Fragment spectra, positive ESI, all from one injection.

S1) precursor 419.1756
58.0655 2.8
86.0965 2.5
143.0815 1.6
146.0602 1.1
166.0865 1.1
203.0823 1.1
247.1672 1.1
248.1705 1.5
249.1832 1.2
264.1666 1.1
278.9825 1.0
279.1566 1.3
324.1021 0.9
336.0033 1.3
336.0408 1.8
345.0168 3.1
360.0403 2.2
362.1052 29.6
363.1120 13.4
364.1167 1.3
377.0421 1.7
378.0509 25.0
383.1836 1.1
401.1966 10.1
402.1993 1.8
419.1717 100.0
Neutral losses: C4H8 to 363.1120. Fragments with one fitting formula: 143.0815 C6H11N2O2+, 86.0965 C5H12N+, 58.0655 C3H8N+. No confident formula. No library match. Eluted at 225 s.

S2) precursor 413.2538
71.0493 46.1 C4H7O+
81.0699 51.2 C6H9+
93.0700 45.3 C7H9+
95.0856 53.0 C7H11+
107.0856 96.0 C8H11+
109.1013 75.6 C8H13+
119.0856 44.7 C9H11+
121.1012 52.3
123.0442 56.4 C7H7O2+
123.0804 40.8 C8H11O+
125.0962 71.7 C8H13O+
133.1013 52.4 C10H13+
135.1170 43.9 C10H15+
139.0391 59.4 C7H7O3+
143.1068 74.0 C8H15O2+
145.1013 57.8 C11H13+
149.1326 34.3 C11H17+
153.0547 44.2 C8H9O3+
187.1482 55.4 C14H19+
189.0912 42.0 C12H13O2+
193.0476 42.3
247.0604 92.8
327.1951 46.5 C21H27O3+ (loss of CH10O4)
359.2226 59.4 C22H31O4+ (loss of 3 H2O)
373.1620 100.0
377.2338 41.1 C22H33O5+ (loss of 2 H2O)
395.2448 45.6
413.2527 41.3 precursor
C22H37O7+; most likely C22H36O7 as [M+H]+. No structure assigned. Eluted at 228 s.

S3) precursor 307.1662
72.0809 40.5 C4H10N+
81.0700 7.9 C6H9+
85.0648 20.3 C5H9O+
93.0699 8.3 C7H9+
95.0493 9.2 C6H7O+
95.0856 9.2 C7H11+
107.0856 9.8 C8H11+
112.0758 11.9 C6H10NO+
114.0914 90.4 C6H12NO+
119.0856 7.6 C9H11+
120.0809 90.9 C8H10N+
123.0441 9.4 C7H7O2+
136.0395 9.4 C7H6NO2+
140.0707 14.3 C7H10NO2+
141.0546 8.5 C7H9O3+
142.0864 26.0 C7H12NO2+
147.1169 10.1 C11H15+
149.1325 15.7 C11H17+
159.0653 6.8 C7H11O4+
161.0962 8.0 C11H13O+
165.0661 11.6 C8H9N2O2+
166.0863 100.0 C9H12NO2+
176.0697 7.1
253.1587 17.8
271.1691 20.1
276.9956 22.3
288.1964 14.1
289.1801 15.5
Tentatively Acetyl-valyl-phenylalanine, CC(=O)NC(C(=O)NC(Cc1ccccc1)C(=O)O)C(C)C or a related isomer (C16H22N2O4, [M+H]+). Likely class: Carboxylic acids and derivatives. Eluted at 229 s.
Structure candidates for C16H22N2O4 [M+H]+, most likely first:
  51% Acetyl-valyl-phenylalanine, CC(=O)NC(C(=O)NC(Cc1ccccc1)C(=O)O)C(C)C
  49% something else

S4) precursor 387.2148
81.0699 1.2
86.0965 2.5
137.0589 1.1
138.0547 2.7
151.0384 1.2
163.0367 4.2 C7H8NaO3+
167.0339 1.9 C8H7O4+
195.0288 2.0 C9H7O5+
211.1443 8.1
212.1478 2.4
229.1210 2.2 C13H18NaO2+
229.1565 4.0 C14H22NaO+
246.1550 1.6
247.1312 3.8 C13H20NaO3+
247.1671 36.9 C14H24NaO2+
248.1706 3.7
328.0815 2.0
335.1497 2.0
342.2090 1.2
351.1943 1.1
369.2046 14.5 C21H30NaO4+ (loss of H2O)
370.2091 2.5
387.2161 100.0 precursor
C21H32NaO5+; most likely C21H32O5 as [M+Na]+. No structure assigned. Likely class: Prenol lipids. Eluted at 224 s.

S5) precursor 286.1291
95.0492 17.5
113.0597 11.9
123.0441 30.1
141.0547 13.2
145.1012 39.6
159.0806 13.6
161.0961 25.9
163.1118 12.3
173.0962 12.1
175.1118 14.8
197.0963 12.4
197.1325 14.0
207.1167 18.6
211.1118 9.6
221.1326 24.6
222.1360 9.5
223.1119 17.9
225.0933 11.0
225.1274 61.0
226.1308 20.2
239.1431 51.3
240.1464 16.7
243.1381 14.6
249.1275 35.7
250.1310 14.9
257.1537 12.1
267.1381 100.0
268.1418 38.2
Composition C13H20NO6+; not identified further. A better scan would help confirm this. Eluted at 230 s.

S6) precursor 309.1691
81.0700 16.0 C6H9+
95.0856 8.5 C7H11+
99.0442 6.9 C5H7O2+
99.0805 7.8 C6H11O+
105.0700 16.3 C8H9+
107.0856 10.4 C8H11+
109.0649 6.8 C7H9O+
115.0391 10.7 C5H7O3+
119.0856 6.8 C9H11+
121.1013 7.7
123.1169 8.1 C9H15+
125.0234 11.7 C6H5O3+
125.0962 7.0 C8H13O+
133.1013 8.8 C10H13+
143.0341 59.1 C6H7O4+
147.1169 47.3 C11H15+
149.1327 7.8 C11H17+
159.0654 18.9 C7H11O4+
165.1276 9.9 C11H17O+
235.0958 6.6 C13H15O4+ (loss of C4H10O)
242.0970 15.8
273.1488 10.4 C17H21O3+ (loss of 2 H2O)
273.1851 7.9
286.0868 100.0
287.0899 9.0
291.1601 9.8 C17H23O4+ (loss of H2O)
291.1959 9.5
309.1683 89.6 precursor
C17H25O5+; most likely C17H24O5 as [M+H]+. No structure assigned. A better scan would help confirm this. Eluted at 226 s.

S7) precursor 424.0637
86.0601 32.9 C4H8NO+
95.0857 5.0 C7H11+
107.0492 37.2 C7H7O+
123.0442 4.3 C7H7O2+
123.0804 4.9 C8H11O+
136.0758 82.0 C8H10NO+
137.0795 4.2
151.0748 3.9
183.0399 4.6 C7H7N2O4+
207.1385 4.7
214.9945 64.0
242.9893 6.7
256.0387 4.5 C9H10N3O4S+
272.0681 7.3
284.1033 5.0 C15H14N3O3+
290.0266 15.7 C9H12N3O4S2+
293.0415 4.3 C13H13N2O2S2+
300.0109 14.7 C10H10N3O4S2+
321.0357 5.2 C14H13N2O3S2+
343.1906 4.8
350.0626 19.9 C15H16N3O3S2+ (loss of C2H2O3)
361.2007 5.1
363.0887 4.6
378.0576 23.8 C16H16N3O4S2+ (loss of CH2O2)
396.0682 100.0 C16H18N3O5S2+ (loss of CO)
397.0709 13.5
406.0515 9.2 C17H16N3O5S2+ (loss of H2O)
424.0630 59.3 precursor
C17H18N3O6S2+; most likely C17H17N3O6S2 as [M+H]+. No structure assigned. Eluted at 224 s.

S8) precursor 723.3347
193.0473 13.3 C8H10NaO4+
203.1043 5.6 C11H16NaO2+
219.0993 9.6 C11H16NaO3+
373.1620 100.0 C19H26NaO6+
374.1654 11.6
Tentative composition C38H52NaO12+. Eluted at 227 s.

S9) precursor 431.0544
58.0655 34.6
86.0965 22.8
116.0707 7.5
141.1023 19.9
148.0757 5.8 C9H10NO+
159.0917 9.1
171.1493 8.4
172.0758 5.7 C11H10NO+
189.0898 8.1
199.1444 5.8
205.0976 6.2
214.1076 5.5
233.0926 8.1
261.1461 6.6
272.1760 16.4
287.1029 6.9
300.0327 5.8 C15H10NO4S+
300.1706 12.0
301.1538 5.7
318.1448 6.4
328.0274 12.4 C16H10NO5S+
328.1655 28.0
346.1764 6.6
374.0329 74.0 C17H12NO7S+ (loss of C2H3NO)
375.0359 8.6
385.0489 100.0 C18H13N2O6S+ (loss of CH2O2)
386.0519 13.7
431.0522 7.9 precursor
C19H15N2O8S+; most likely C19H14N2O8S as [M+H]+. No structure assigned. A better scan would help confirm this. Eluted at 229 s.

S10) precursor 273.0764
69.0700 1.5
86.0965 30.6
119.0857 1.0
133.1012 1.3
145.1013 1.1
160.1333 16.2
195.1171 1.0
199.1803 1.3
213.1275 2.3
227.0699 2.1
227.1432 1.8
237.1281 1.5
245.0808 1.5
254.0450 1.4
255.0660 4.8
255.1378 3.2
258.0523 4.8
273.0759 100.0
Neutral losses: H2O to 255.0660. Fragments with one fitting formula: 86.0965 C5H12N+. Often a marker: 86.0965 (leucine or isoleucine immonium); isomers are possible. No confident formula. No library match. Eluted at 225 s.

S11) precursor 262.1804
80.0495 2.5 C5H6N+
81.0700 2.3 C6H9+
95.0492 1.9 C6H7O+
95.0856 2.5 C7H11+
105.0699 2.0 C8H9+
107.0857 2.2 C8H11+
113.0234 5.1
120.0809 2.7 C8H10N+
124.0394 8.5 C6H6NO2+
133.1014 2.0 C10H13+
138.0550 3.7 C7H8NO2+
147.1169 3.0 C11H15+
149.0360 6.7
162.0257 4.7
165.0910 3.5 C10H13O2+ (loss of C6H11N)
166.0857 3.1 C9H12NO2+ (loss of C7H12)
192.1021 3.2 C11H14NO2+ (loss of C5H10)
201.0905 2.2
216.0178 2.6
217.0857 2.0
218.0897 2.7
219.0654 3.1
243.1374 5.8
244.0694 3.9
244.1407 1.9
245.0451 1.8
245.1544 2.1 C16H21O2+ (loss of NH3)
262.1801 100.0 precursor
Tentative composition C16H24NO2+. Eluted at 228 s.

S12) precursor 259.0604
145.0996 1.5
153.0475 1.3
157.1012 1.2
162.0997 1.2
171.0803 1.2 C12H11O+ (loss of C2O4)
171.1167 2.1
175.0756 2.9 C11H11O2+ (loss of C3O3)
176.1153 1.4
181.1011 1.2
195.1169 2.0
198.1353 2.4
199.1123 2.4
203.0703 6.6 C12H11O3+ (loss of C2O2)
203.1051 1.6
213.0901 1.2
213.1273 4.3
217.0980 1.4
222.1360 4.9
226.1054 1.9
231.0653 22.7 C13H11O4+ (loss of CO)
231.1377 1.7
232.0686 1.6
235.1095 1.7
240.1463 7.8
241.0492 2.4 C14H9O4+ (loss of H2O)
241.0850 2.2
241.1230 3.0
259.0602 100.0 precursor
C14H11O5+; most likely C14H10O5 as [M+H]+. No structure assigned. Eluted at 229 s.
Structure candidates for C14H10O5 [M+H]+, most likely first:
  38% Cc1c2cc(O)c(=O)cc-2oc2cc(O)c(O)cc12
  8% 2,3,9-trihydroxy-8-methylbenzo[c]chromen-6-one, Cc1cc2c(=O)oc3cc(O)c(O)cc3c2cc1O
  54% something else

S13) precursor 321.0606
95.0492 3.3
121.1012 3.8
123.0441 5.9 C7H7O2+
161.0962 4.2
163.1118 8.8
175.0754 5.5 C11H11O2+
177.0548 3.4
181.1224 5.3
191.0703 3.1
203.0703 8.6 C12H11O3+
204.0780 9.3
205.0858 5.8 C12H13O3+
229.0496 7.1 C13H9O4+ (loss of C2H4O4)
231.0652 100.0 C13H11O4+ (loss of C2H2O4)
232.0685 7.5
233.0808 7.4 C13H13O4+ (loss of C2O4)
257.0448 4.8 C14H9O5+ (loss of CH2O2 + H2O)
257.1536 3.5
259.0601 3.3
267.1381 5.6
275.0554 5.7 C14H11O6+ (loss of CH2O2)
277.0707 43.0 C14H13O6+ (loss of CO2)
278.0741 3.4
285.1487 9.7
303.0500 31.7 C15H11O7+ (loss of H2O)
303.1591 12.3
321.0604 39.3 precursor
Tentatively alternarian acid, COc1cc(O)c(C(=O)O)c(-c2c(C)cc(C(=O)O)oc2=O)c1 or a related isomer (C15H12O8, [M+H]+). Eluted at 225 s.
Structure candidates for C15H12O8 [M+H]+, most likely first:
  10% alternarian acid, COc1cc(O)c(C(=O)O)c(-c2c(C)cc(C(=O)O)oc2=O)c1
  5% Alternatain B, COc1cc(O)c(C(=O)O)c(-c2cc(=O)oc(C(=O)O)c2C)c1
  85% something else

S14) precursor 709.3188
193.0475 8.1 C8H10NaO4+
203.1045 3.4
219.0994 17.4 C11H16NaO3+
359.1467 100.0 C18H24NaO6+
360.1500 10.7
373.1622 80.9 C19H26NaO6+
374.1658 10.3
Tentative composition C37H50NaO12+. Another ion of the same compound would help confirm this. Eluted at 227 s.

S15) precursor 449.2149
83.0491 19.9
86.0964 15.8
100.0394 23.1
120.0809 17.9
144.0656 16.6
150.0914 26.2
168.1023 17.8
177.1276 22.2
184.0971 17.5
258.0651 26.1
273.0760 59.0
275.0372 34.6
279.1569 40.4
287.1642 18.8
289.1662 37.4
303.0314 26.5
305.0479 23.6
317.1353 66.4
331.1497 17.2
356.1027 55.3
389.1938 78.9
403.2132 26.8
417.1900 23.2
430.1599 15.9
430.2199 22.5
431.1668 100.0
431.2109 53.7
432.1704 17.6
Neutral losses: CH4O to 417.1900, C2H4O2 to 389.1938. Fragments with one fitting formula: 168.1023 C9H14NO2+, 150.0914 C9H12NO+, 144.0656 C6H10NO3+, 120.0809 C8H10N+, 100.0394 C4H6NO2+, 86.0964 C5H12N+, 83.0491 C5H7O+. Often a marker: 120.0809 (phenylalanine immonium), 86.0964 (leucine or isoleucine immonium); isomers are possible. No confident formula. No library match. Eluted at 224 s.

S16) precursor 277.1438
81.0700 10.8 C6H9+
95.0492 8.9 C6H7O+
99.0441 9.7 C5H7O2+
123.0442 17.0 C7H7O2+
123.0805 71.4 C8H11O+
139.0730 7.1
140.0343 7.4
147.1169 7.7 C11H15+
155.0704 12.0 C8H11O3+
157.1013 15.1 C12H13+
175.0757 11.2 C11H11O2+
175.1118 26.5 C12H15O+
185.0963 20.4 C13H13O+ (loss of C3H8O3)
203.0706 24.9 C12H11O3+ (loss of C4H10O)
203.1068 63.8 C13H15O2+ (loss of C3H6O2)
204.0782 9.8
205.0860 9.7 C12H13O3+ (loss of C4H8O)
213.1275 9.1 C15H17O+ (loss of CH2O2 + H2O)
217.1223 18.5 C14H17O2+ (loss of C2H4O2)
231.0653 100.0
231.1374 7.2 C15H19O2+ (loss of CH2O2)
232.0686 9.4
233.0809 12.1 C13H13O4+ (loss of C3H8)
235.1329 54.7 C14H19O3+ (loss of C2H2O)
245.1173 13.3 C15H17O3+ (loss of CH4O)
259.0605 53.7
259.1329 8.6 C16H19O3+ (loss of H2O)
277.1428 50.4 precursor
Composition C16H21O4+; not identified further. Eluted at 228 s.

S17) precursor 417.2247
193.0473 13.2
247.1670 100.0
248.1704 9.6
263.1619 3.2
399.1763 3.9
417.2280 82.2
Tentative formulas, best first: C22H34NaO6+ (score 0.18, explains 79%). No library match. Eluted at 228 s.

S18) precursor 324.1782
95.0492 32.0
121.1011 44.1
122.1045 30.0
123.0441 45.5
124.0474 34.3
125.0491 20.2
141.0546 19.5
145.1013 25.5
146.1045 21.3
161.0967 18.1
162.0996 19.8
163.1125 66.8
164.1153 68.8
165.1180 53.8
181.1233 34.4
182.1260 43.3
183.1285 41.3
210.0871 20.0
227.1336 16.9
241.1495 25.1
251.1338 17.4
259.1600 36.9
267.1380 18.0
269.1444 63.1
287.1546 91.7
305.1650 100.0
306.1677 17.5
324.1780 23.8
Composition C15H27NNaO5+; not identified further. Another ion of the same compound would help confirm this. Some main peaks are unassigned, so the spectrum may be mixed. Eluted at 230 s.

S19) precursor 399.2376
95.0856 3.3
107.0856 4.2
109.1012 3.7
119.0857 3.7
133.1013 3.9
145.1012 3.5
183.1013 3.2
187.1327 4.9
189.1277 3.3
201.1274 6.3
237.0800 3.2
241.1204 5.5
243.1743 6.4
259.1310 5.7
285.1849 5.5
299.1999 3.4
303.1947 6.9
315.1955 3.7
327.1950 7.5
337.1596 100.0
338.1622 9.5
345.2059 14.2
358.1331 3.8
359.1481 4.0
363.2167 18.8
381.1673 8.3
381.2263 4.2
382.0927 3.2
Tentative composition C21H35O7+. Some main peaks are unassigned, so the spectrum may be mixed. Eluted at 229 s.

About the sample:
Sample origin: Alternaria
Mass spectrometer: Q Exactive
Study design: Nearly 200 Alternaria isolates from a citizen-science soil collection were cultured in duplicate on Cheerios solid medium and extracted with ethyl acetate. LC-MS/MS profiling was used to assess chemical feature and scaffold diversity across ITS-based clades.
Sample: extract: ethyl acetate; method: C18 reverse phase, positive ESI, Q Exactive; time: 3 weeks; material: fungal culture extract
Data set: Chemical and Genetic Fungal Diversity
MassIVE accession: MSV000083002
